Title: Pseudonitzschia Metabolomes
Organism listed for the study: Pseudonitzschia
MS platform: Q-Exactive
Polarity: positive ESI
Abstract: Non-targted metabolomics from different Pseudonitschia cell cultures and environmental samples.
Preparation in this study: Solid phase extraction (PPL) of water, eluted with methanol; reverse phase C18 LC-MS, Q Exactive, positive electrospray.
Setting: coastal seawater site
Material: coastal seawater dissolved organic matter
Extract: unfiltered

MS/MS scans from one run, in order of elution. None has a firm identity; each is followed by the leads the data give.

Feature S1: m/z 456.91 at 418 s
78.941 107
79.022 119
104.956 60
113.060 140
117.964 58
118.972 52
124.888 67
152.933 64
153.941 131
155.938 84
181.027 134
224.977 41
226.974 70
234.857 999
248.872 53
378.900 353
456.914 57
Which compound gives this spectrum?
Likely inorganic or metal-containing ion. Confidence 0.80.

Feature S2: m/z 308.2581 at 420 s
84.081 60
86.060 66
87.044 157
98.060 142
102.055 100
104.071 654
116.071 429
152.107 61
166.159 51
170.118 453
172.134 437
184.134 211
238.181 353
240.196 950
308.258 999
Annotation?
Low-mass fragments fit 166.159 C11H20N+, 116.071 C5H10NO2+, 104.071 C4H10NO2+, 102.055 C4H8NO2+, 87.044 C4H7O2+, 86.060 C4H8NO+, 84.081 C5H10N+.

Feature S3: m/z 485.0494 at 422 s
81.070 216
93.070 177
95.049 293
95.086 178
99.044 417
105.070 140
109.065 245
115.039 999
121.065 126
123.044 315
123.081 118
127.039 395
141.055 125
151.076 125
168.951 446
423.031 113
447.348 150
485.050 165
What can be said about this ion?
Low-mass fragments fit 141.055 C7H9O3+, 121.065 C8H9O+, 115.039 C5H7O3+, 109.065 C7H9O+, 105.070 C8H9+, 95.086 C7H11+, 93.070 C7H9+, 81.070 C6H9+.

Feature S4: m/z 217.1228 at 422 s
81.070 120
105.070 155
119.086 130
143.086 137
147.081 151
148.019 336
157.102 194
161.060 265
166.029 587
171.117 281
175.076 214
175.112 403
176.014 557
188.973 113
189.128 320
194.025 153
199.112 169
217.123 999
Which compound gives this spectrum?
Low-mass fragments fit 171.117 C13H15+, 157.102 C12H13+, 143.086 C11H11+, 119.086 C9H11+, 105.070 C8H9+, 81.070 C6H9+.

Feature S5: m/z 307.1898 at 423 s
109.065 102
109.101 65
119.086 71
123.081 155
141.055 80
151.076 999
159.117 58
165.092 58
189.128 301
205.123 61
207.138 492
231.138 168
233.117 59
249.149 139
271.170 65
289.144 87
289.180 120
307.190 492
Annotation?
Low-mass fragments fit 159.117 C12H15+, 119.086 C9H11+, 109.101 C8H13+.

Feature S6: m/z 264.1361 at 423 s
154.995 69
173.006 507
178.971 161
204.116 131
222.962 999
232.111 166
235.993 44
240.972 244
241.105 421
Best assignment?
No annotation.

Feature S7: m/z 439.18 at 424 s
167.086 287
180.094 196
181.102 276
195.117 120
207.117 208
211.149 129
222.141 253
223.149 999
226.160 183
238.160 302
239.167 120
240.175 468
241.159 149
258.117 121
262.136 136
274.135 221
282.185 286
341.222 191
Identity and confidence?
Probably not a sample metabolite as such: calcium adduct ion, CaC13H34N3O9Na+. Confidence 0.54.

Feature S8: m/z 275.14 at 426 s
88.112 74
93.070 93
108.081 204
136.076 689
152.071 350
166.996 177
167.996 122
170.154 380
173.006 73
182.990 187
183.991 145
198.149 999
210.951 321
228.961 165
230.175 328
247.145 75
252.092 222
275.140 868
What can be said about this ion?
Low-mass fragments fit 108.081 C7H10N+, 93.070 C7H9+, 88.112 C5H14N+.
